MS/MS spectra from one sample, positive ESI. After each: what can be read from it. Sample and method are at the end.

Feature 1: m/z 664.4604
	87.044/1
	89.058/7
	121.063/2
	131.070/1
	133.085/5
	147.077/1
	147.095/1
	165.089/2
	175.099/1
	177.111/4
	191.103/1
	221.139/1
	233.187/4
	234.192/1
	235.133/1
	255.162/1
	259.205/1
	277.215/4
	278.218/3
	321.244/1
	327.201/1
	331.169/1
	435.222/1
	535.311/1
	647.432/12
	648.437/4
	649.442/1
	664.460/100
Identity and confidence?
Tentatively Oxtoxynol-10, CC(C)(C)CC(C)(C)c1ccc(OCCOCCOCCOCCOCCOCCOCCOCCOCCOCCO)cc1 (C34H62O11, [M+NH4]+). Likely class: Benzene and substituted derivatives. Retention time: 683 s.
Peak assignments: 664.460 C34H66NO11+ (precursor); 647.432 C34H63O11+ loss of NH3; 535.311 C26H47O11+; 435.222 C20H35O10+; 331.169 C23H23O2+; 327.201 C14H31O8+; 277.215 C18H29O2+; 259.205 C18H27O+; 235.133 C14H19O3+; 233.187 C16H25O+; 221.139 C10H21O5+; 177.111 C8H17O4+; 165.089 C10H13O2+; 133.085 C6H13O3+; 131.070 C6H11O3+; 121.063 C8H9O+; 89.058 C4H9O2+; 87.044 C4H7O2+
Structure candidates for C34H62O11 [M+NH4]+, most likely first: Oxtoxynol-10, CC(C)(C)CC(C)(C)c1ccc(OCCOCCOCCOCCOCCOCCOCCOCCOCCOCCO)cc1, p=0.59; CCCCCCCCc1ccc(OCCOCCOCCOCCOCCOCCOCCOCCOCCOCCO)cc1, p=0.10; CCCCCC(C)(C)c1ccc(OCCOCCOCCOCCOCCOCCOCCOCCOCCOCCO)cc1, p=0.04; not listed, p=0.27

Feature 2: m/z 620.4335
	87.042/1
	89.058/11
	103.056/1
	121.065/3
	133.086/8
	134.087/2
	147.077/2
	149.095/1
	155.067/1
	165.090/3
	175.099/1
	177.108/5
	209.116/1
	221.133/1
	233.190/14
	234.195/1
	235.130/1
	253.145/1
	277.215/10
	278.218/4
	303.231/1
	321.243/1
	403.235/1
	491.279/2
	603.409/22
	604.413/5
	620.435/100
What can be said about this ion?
Tentatively Igepal CA, CC(C)(C)CC(C)(C)c1ccc(OCCOCCOCCOCCOCCOCCOCCOCCOCCO)cc1 (C32H58O10, [M+NH4]+). Likely class: Benzene and substituted derivatives. Retention time: 680 s.
Peak assignments: 620.435 C32H62NO10+ (precursor); 603.409 C32H59O10+ loss of NH3; 491.279 C24H43O10+; 403.235 C20H35O8+; 321.243 C20H33O3+; 303.231 C20H31O2+; 277.215 C18H29O2+; 235.130 C14H19O3+; 233.190 C16H25O+; 221.133 C17H17+; 209.116 C12H17O3+; 165.090 C10H13O2+; 149.095 C10H13O+; 133.086 C6H13O3+; 121.065 C8H9O+; 89.058 C4H9O2+; 87.042 C4H7O2+
Structure candidates for C32H58O10 [M+NH4]+, most likely first: Igepal CA, CC(C)(C)CC(C)(C)c1ccc(OCCOCCOCCOCCOCCOCCOCCOCCOCCO)cc1, p=0.58; CCCCCCCCc1ccc(OCCOCCOCCOCCOCCOCCOCCOCCOCCO)cc1, p=0.13; not listed, p=0.29

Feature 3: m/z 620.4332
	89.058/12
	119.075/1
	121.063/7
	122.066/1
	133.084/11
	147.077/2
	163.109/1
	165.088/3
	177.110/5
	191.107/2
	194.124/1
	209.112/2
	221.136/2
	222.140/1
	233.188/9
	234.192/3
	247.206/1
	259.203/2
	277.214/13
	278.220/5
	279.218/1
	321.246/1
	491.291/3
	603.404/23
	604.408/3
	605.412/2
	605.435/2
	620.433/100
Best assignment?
Tentatively Igepal CA, CC(C)(C)CC(C)(C)c1ccc(OCCOCCOCCOCCOCCOCCOCCOCCOCCO)cc1 (C32H58O10, [M+NH4]+). Likely class: Benzene and substituted derivatives. A better scan would help confirm this. Retention time: 659 s.
Peak assignments: 620.433 C32H62NO10+ (precursor); 603.404 C32H59O10+ loss of NH3; 277.214 C18H29O2+; 259.203 C18H27O+; 247.206 C17H27O+; 233.188 C16H25O+; 221.136 C10H21O5+; 191.107 C12H15O2+; 177.110 C8H17O4+; 133.084 C6H13O3+; 121.063 C8H9O+; 89.058 C4H9O2+
Structure candidates for C32H58O10 [M+NH4]+, most likely first: Igepal CA, CC(C)(C)CC(C)(C)c1ccc(OCCOCCOCCOCCOCCOCCOCCOCCOCCO)cc1, p=0.54; CCCCCCCCc1ccc(OCCOCCOCCOCCOCCOCCOCCOCCOCCO)cc1, p=0.12; not listed, p=0.34

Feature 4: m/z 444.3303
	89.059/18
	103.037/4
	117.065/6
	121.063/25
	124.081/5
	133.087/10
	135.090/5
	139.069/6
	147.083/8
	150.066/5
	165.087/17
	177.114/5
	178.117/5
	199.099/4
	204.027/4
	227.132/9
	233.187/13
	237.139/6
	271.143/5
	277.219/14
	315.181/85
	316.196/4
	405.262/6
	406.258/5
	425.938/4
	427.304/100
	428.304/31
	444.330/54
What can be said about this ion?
Likely CC(C)(C)CC(C)(C)c1ccc(OCCOCCOCCOCCOCCO)cc1 (C24H42O6, [M+NH4]+). Likely class: Benzene and substituted derivatives. A better scan would help confirm this. Retention time: 693 s.
Peak assignments: 444.330 C24H46NO6+ (precursor); 427.304 C24H43O6+ loss of NH3; 315.181 C16H27O6+ (*c1ccc(OCCOCCOCCOCCOCCO)cc1); 121.063 C8H9O+
Structure candidates for C24H42O6 [M+NH4]+, most likely first: CC(C)(C)CC(C)(C)c1ccc(OCCOCCOCCOCCOCCO)cc1, p=0.72; not listed, p=0.28

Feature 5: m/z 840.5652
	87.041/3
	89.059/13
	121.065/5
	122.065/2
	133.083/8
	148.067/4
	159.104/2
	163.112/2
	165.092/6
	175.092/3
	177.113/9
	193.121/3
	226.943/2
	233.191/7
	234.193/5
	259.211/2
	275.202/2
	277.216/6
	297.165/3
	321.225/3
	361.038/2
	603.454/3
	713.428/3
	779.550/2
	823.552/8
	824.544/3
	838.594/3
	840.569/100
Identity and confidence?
Ion formula probably C42H82NO15+. A better scan would help confirm this. Retention time: 671 s.
Peak assignments: 840.569 C42H82NO15+ (precursor); 779.550 C41H79O13+ loss of CH3NO2; 713.428 C34H65O15+; 361.038 C13H13O12+; 321.225 C16H33O6+; 297.165 C23H21+; 277.216 C18H29O2+; 233.191 C16H25O+; 193.121 C12H17O2+; 177.113 C8H17O4+; 165.092 C10H13O2+; 163.112 C11H15O+; 121.065 C8H9O+; 89.059 C4H9O2+
Structure candidates for C42H78O15 [M+NH4]+, most likely first: CCCCCCCCc1ccc(OCCOCCOCCOCCOCCOCCOCCOCCOCCOCCOCCOCCOCCOCCO)cc1, p=0.10; Triton X-100.14, CC(C)(C)CC(C)(C)c1ccc(OCCOCCOCCOCCOCCOCCOCCOCCOCCOCCOCCOCCOCCOCCO)cc1, p=0.05; not listed, p=0.85

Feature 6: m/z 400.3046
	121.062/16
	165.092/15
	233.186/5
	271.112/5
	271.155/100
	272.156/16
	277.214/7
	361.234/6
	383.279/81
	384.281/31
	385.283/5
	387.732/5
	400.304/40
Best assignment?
Tentatively Triton X-45(n=4), CC(C)(C)CC(C)(C)c1ccc(OCCOCCOCCOCCO)cc1 (C22H38O5, [M+NH4]+). A better scan would help confirm this. Retention time: 706 s.
Peak assignments: 400.304 C22H42NO5+ (precursor); 383.279 C22H39O5+ loss of NH3; 271.155 C14H23O5+
Structure candidates for C22H38O5 [M+NH4]+, most likely first: Triton X-45(n=4), CC(C)(C)CC(C)(C)c1ccc(OCCOCCOCCOCCO)cc1, p=0.52; not listed, p=0.48

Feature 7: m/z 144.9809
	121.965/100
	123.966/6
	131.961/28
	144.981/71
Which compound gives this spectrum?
Likely inorganic or metal-containing ion. Retention time: 710 s.

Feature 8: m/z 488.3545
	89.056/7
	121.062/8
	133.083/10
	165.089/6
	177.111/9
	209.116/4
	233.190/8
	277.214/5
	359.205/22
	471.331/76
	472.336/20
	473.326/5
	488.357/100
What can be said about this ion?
Likely CC(C)(C)CC(C)(C)c1ccc(OCCOCCOCCOCCOCCOCCO)cc1 (C26H46O7, [M+NH4]+). Likely class: Benzene and substituted derivatives. Retention time: 695 s.
Peak assignments: 488.357 C26H50NO7+ (precursor); 471.331 C26H47O7+ loss of NH3; 359.205 C18H31O7+ (*c1ccc(OCCOCCOCCOCCOCCOCCO)cc1); 233.190 C16H25O+ (*CCOc1ccc(C(C)(C)CC(C)(C)C)cc1); 209.116 C12H17O3+
Structure candidates for C26H46O7 [M+NH4]+, most likely first: CC(C)(C)CC(C)(C)c1ccc(OCCOCCOCCOCCOCCOCCO)cc1, p=0.75; not listed, p=0.25

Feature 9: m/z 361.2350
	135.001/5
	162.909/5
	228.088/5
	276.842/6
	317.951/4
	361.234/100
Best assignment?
Ion formula probably C20H34NaO4+. Retention time: 661 s.

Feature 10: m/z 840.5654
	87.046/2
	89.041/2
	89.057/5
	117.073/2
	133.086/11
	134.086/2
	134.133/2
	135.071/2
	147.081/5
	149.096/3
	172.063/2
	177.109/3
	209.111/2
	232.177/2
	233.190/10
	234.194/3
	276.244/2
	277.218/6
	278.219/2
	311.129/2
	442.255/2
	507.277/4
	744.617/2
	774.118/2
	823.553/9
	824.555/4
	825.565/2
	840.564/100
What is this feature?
The ion is C42H82NO15+. A better scan would help confirm this. Retention time: 700 s.

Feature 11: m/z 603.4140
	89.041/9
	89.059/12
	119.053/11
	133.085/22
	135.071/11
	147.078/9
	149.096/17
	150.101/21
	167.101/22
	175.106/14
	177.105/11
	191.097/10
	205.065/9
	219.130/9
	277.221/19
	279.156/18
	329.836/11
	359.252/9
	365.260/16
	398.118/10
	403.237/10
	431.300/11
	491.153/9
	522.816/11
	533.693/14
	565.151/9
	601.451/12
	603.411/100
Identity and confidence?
Ion formula probably C32H59O10+. A better scan would help confirm this. Some main peaks are unassigned, so the spectrum may be mixed. Retention time: 669 s.

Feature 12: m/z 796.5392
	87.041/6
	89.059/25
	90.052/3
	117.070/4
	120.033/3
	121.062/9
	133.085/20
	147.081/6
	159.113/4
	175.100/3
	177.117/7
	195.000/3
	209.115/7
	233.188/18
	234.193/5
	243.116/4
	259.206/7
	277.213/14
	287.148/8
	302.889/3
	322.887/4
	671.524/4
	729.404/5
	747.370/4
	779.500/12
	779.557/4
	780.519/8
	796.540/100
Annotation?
Ion formula probably C40H78NO14+. A better scan would help confirm this. Retention time: 660 s.
Peak assignments: 796.540 C40H78NO14+ (precursor); 287.148 C14H23O6+; 277.213 C18H29O2+; 259.206 C18H27O+; 243.116 C19H15+; 233.188 C16H25O+; 209.115 C12H17O3+; 147.081 C10H11O+; 133.085 C6H13O3+; 117.070 C9H9+; 89.059 C4H9O2+
Structure candidates for C40H74O14 [M+NH4]+, most likely first: Triton X-100.13, CC(C)(C)CC(C)(C)c1ccc(OCCOCCOCCOCCOCCOCCOCCOCCOCCOCCOCCOCCOCCO)cc1, p=0.11; CCCCCCCCc1ccc(OCCOCCOCCOCCOCCOCCOCCOCCOCCOCCOCCOCCOCCO)cc1, p=0.08; not listed, p=0.81

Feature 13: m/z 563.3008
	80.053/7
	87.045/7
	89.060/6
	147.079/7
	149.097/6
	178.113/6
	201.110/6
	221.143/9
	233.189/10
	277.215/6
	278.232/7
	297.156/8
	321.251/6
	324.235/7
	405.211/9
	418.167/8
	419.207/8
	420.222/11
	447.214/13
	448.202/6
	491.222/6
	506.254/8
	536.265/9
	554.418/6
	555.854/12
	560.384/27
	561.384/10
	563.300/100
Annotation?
Fragments with one fitting formula: 89.060 C4H9O2+, 87.045 C4H7O2+. Possible markers: 89.060 (polyethylene glycol unit). Retention time: 707 s.

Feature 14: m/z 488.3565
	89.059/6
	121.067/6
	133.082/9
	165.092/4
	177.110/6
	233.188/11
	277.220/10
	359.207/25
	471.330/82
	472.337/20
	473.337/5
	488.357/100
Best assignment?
Likely CC(C)(C)CC(C)(C)c1ccc(OCCOCCOCCOCCOCCOCCO)cc1 (C26H46O7, [M+NH4]+). Retention time: 662 s.
Peak assignments: 488.357 C26H50NO7+ (precursor); 471.330 C26H47O7+ loss of NH3; 359.207 C18H31O7+ (*c1ccc(OCCOCCOCCOCCOCCOCCO)cc1); 233.188 C16H25O+ (*CCOc1ccc(C(C)(C)CC(C)(C)C)cc1); 165.092 C10H13O2+
Structure candidates for C26H46O7 [M+NH4]+, most likely first: CC(C)(C)CC(C)(C)c1ccc(OCCOCCOCCOCCOCCOCCO)cc1, p=0.75; not listed, p=0.25

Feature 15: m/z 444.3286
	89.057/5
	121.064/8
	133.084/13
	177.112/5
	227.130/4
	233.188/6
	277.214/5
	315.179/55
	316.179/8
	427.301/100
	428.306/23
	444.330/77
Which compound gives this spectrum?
Likely CC(C)(C)CC(C)(C)c1ccc(OCCOCCOCCOCCOCCO)cc1 (C24H42O6, [M+NH4]+). Likely class: Benzene and substituted derivatives. Retention time: 659 s.
Peak assignments: 444.330 C24H46NO6+ (precursor); 427.301 C24H43O6+ loss of NH3; 315.179 C16H27O6+ (*c1ccc(OCCOCCOCCOCCOCCO)cc1); 233.188 C16H25O+ (*CCOc1ccc(C(C)(C)CC(C)(C)C)cc1); 121.064 C8H9O+
Structure candidates for C24H42O6 [M+NH4]+, most likely first: CC(C)(C)CC(C)(C)c1ccc(OCCOCCOCCOCCOCCO)cc1, p=0.74; CCCCCC(C)(C)c1ccc(OCCOCCOCCOCCOCCO)cc1, p=0.05; not listed, p=0.21

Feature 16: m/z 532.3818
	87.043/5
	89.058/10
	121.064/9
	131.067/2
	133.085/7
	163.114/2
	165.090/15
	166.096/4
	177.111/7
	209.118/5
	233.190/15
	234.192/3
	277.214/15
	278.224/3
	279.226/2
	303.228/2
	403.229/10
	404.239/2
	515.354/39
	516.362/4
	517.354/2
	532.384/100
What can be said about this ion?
Likely CC(C)(C)CC(C)(C)c1ccc(OCCOCCOCCOCCOCCOCCOCCO)cc1 (C28H50O8, [M+NH4]+). Likely class: Benzene and substituted derivatives. Retention time: 685 s.
Peak assignments: 532.384 C28H54NO8+ (precursor); 515.354 C28H51O8+ loss of NH3; 403.229 C20H35O8+ (*c1ccc(OCCOCCOCCOCCOCCOCCOCCO)cc1); 277.214 C18H29O2+ (*CCOCCOc1ccc(C(C)(C)CC(C)(C)C)cc1); 233.190 C16H25O+ (*CCOc1ccc(C(C)(C)CC(C)(C)C)cc1); 209.118 C12H17O3+; 165.090 C10H13O2+; 121.064 C8H9O+; 87.043 C4H7O2+
Structure candidates for C28H50O8 [M+NH4]+, most likely first: CC(C)(C)CC(C)(C)c1ccc(OCCOCCOCCOCCOCCOCCOCCO)cc1, p=0.74; CCCCCC(C)(C)c1ccc(OCCOCCOCCOCCOCCOCCOCCO)cc1, p=0.04; not listed, p=0.22

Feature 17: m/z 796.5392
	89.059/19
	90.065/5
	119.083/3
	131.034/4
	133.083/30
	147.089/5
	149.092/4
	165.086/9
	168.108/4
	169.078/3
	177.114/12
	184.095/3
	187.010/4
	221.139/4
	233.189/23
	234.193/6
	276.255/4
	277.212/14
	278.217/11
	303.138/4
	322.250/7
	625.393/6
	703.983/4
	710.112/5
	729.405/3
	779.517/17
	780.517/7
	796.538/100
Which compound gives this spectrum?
Ion formula probably C40H78NO14+. A better scan would help confirm this. Retention time: 696 s.
Peak assignments: 796.538 C40H78NO14+ (precursor); 779.517 C40H75O14+ loss of NH3; 322.250 C23H32N+; 303.138 C21H19O2+; 276.255 C15H34NO3+; 233.189 C16H25O+; 221.139 C10H21O5+; 184.095 C9H14NO3+; 131.034 C5H7O4+; 89.059 C4H9O2+
Structure candidates for C40H74O14 [M+NH4]+, most likely first: Triton X-100.13, CC(C)(C)CC(C)(C)c1ccc(OCCOCCOCCOCCOCCOCCOCCOCCOCCOCCOCCOCCOCCO)cc1, p=0.13; CCCCCCCCc1ccc(OCCOCCOCCOCCOCCOCCOCCOCCOCCOCCOCCOCCOCCO)cc1, p=0.12; not listed, p=0.75

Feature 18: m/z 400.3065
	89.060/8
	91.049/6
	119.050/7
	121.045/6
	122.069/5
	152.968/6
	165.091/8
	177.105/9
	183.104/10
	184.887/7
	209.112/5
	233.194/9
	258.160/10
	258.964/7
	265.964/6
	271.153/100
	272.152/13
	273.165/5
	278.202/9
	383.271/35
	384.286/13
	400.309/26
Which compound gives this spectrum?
Ion formula probably C22H42NO5+. Retention time: 673 s.
Peak assignments: 271.153 C14H23O5+; 165.091 C10H13O2+; 119.050 C8H7O+
Structure candidates for C22H38O5 [M+NH4]+, most likely first: Unoprostone, CCCCCCCC(=O)CCC1C(O)CC(O)C1CC=CCCCC(=O)O, p=0.25; not listed, p=0.75

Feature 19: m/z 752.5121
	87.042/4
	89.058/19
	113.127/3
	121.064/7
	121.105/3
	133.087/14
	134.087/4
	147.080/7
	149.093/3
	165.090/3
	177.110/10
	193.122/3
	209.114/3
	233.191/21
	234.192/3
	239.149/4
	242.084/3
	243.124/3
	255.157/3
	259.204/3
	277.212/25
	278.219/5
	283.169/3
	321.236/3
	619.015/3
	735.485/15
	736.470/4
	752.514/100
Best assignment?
Ion C38H74NO13+, likely [M+NH4]+ of C38H70O13; structure open. A better scan would help confirm this. Retention time: 691 s.
Peak assignments: 752.514 C38H74NO13+ (precursor); 735.485 C38H71O13+ loss of NH3; 283.169 C19H23O2+; 259.204 C18H27O+; 255.157 C14H23O4+; 243.124 C12H19O5+; 242.084 C7H16NO8+; 239.149 C10H23O6+; 233.191 C16H25O+; 193.122 C12H17O2+; 177.110 C8H17O4+; 165.090 C10H13O2+; 147.080 C10H11O+; 133.087 C6H13O3+; 121.064 C8H9O+; 89.058 C4H9O2+; 87.042 C4H7O2+
Structure candidates for C38H70O13 [M+NH4]+, most likely first: CC(C)(C)CC(C)(C)c1ccc(OCCOCCOCCOCCOCCOCCOCCOCCOCCOCCOCCOCCO)cc1, p=0.42; CCCCCCCCc1ccc(OCCOCCOCCOCCOCCOCCOCCOCCOCCOCCOCCOCCO)cc1, p=0.12; not listed, p=0.46

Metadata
Sample origin: Citrus sinensis
Instrument: maXis 4G
Run details: extract: ethanol (100%); material: leaf
Project: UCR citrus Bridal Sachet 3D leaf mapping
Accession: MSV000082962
